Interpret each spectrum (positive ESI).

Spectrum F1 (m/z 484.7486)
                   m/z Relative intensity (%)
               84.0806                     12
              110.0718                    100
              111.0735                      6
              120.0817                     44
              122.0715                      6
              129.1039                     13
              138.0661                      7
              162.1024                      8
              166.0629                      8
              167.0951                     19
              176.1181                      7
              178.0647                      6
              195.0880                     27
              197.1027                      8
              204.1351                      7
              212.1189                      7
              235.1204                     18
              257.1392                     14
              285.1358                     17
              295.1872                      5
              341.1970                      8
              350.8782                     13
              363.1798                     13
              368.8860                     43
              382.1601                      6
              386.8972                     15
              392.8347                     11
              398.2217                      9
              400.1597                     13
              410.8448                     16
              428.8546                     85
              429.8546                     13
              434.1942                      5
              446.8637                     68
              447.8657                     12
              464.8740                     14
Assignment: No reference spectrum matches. No formula scored well. Retention time: 168 s.

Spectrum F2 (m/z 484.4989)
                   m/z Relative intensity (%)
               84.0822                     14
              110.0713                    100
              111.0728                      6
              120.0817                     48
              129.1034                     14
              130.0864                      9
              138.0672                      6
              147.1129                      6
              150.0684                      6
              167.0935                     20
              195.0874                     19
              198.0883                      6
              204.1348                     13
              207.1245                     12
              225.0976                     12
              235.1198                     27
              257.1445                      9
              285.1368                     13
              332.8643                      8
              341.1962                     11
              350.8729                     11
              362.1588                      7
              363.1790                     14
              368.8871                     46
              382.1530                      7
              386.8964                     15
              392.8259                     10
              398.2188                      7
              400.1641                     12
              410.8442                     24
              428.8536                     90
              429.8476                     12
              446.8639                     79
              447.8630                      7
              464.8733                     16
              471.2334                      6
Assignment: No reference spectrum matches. No formula scored well. Retention time: 170 s.

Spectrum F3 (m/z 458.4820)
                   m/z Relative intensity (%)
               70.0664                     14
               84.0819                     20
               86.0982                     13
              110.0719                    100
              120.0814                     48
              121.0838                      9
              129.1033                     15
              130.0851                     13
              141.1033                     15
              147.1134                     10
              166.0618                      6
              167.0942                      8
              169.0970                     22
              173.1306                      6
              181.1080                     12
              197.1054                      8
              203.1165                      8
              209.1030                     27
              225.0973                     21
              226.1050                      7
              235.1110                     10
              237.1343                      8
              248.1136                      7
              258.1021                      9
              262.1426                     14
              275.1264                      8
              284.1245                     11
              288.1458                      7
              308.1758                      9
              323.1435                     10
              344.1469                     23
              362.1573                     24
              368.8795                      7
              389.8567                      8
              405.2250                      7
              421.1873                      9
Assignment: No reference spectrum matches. No formula scored well. Retention time: 171 s.

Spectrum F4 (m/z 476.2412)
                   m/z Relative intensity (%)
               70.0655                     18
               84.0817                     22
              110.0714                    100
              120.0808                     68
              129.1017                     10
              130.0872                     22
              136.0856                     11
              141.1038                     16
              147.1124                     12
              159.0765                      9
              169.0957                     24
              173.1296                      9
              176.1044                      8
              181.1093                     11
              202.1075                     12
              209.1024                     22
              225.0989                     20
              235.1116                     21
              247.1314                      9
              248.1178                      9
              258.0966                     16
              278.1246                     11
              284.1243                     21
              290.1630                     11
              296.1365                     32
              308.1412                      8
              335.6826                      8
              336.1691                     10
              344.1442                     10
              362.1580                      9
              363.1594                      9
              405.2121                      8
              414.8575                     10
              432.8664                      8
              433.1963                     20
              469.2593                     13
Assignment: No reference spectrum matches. No formula scored well. Retention time: 171 s.

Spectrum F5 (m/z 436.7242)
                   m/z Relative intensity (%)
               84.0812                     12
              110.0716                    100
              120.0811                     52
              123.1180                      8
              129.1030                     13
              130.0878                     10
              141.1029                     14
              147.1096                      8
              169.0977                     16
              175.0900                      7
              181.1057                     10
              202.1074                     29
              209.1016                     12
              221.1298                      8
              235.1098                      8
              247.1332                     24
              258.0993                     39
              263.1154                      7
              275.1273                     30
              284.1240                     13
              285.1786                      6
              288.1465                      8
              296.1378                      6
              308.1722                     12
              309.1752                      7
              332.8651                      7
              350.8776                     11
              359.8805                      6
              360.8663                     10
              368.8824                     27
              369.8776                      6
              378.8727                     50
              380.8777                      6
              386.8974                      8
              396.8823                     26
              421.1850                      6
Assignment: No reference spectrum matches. No formula scored well. Retention time: 172 s.

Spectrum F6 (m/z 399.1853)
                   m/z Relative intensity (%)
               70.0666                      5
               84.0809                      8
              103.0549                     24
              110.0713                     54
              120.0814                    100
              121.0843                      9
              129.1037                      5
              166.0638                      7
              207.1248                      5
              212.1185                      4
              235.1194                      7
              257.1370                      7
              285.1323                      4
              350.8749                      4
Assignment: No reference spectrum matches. Formula candidates: C21H27N4O2S+, score 0.23. Retention time: 183 s.

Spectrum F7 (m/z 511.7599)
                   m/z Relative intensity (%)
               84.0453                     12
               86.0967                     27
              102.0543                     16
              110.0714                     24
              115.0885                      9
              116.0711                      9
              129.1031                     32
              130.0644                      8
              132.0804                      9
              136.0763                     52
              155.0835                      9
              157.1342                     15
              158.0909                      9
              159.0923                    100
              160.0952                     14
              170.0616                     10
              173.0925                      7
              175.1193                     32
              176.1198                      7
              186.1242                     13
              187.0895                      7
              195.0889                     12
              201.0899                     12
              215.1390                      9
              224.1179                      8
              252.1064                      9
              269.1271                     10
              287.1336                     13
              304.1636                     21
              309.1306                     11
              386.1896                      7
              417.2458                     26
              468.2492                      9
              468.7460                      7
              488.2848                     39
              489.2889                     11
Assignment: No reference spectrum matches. No formula scored well. Retention time: 186 s.

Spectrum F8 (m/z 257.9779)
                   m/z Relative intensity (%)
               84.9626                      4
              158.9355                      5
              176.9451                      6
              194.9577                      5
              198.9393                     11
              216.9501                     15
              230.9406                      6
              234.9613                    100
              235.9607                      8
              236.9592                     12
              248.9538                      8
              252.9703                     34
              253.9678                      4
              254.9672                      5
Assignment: Reads as inorganic or metal-containing ion. Retention time: 195 s.

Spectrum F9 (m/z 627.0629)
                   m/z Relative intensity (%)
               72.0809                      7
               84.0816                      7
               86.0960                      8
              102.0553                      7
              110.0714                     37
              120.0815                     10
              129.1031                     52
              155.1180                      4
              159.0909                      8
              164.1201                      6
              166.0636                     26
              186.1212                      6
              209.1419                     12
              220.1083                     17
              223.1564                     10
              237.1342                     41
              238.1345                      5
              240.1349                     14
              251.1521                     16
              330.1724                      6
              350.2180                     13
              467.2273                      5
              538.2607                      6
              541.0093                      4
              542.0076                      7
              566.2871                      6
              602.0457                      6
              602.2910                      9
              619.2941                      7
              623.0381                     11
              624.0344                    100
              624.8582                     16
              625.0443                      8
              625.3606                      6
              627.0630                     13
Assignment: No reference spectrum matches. No formula scored well. Retention time: 219 s.

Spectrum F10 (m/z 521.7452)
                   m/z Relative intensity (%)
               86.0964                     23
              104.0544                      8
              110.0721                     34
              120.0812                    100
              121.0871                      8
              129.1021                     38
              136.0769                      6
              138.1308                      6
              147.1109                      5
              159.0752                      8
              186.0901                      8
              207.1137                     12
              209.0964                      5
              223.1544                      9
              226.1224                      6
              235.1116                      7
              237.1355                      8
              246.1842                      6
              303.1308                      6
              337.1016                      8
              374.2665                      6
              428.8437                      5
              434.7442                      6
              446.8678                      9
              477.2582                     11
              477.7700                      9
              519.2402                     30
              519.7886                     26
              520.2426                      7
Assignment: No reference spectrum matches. No formula scored well. Retention time: 221 s.

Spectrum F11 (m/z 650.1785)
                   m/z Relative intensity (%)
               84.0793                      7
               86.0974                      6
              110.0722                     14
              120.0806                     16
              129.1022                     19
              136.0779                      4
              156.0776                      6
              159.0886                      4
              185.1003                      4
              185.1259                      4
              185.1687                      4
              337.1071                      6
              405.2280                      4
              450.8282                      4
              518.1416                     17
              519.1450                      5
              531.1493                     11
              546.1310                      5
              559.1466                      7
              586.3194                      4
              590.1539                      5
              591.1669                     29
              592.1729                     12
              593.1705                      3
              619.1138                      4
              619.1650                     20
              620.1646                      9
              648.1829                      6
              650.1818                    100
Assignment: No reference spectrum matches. No formula scored well. Retention time: 253 s.

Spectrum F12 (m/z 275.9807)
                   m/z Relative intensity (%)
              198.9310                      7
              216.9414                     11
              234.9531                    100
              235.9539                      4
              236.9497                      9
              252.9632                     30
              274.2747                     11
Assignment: Reads as inorganic or metal-containing ion. Retention time: 312 s.

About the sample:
Source: Mus musculus
Instrument: impact
Preparation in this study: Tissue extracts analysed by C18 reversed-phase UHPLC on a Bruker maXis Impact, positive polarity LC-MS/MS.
Method: C18 RP-UHPLC positive maXis Impact
Treatment: GBS colonization
Material: vagina
Accession: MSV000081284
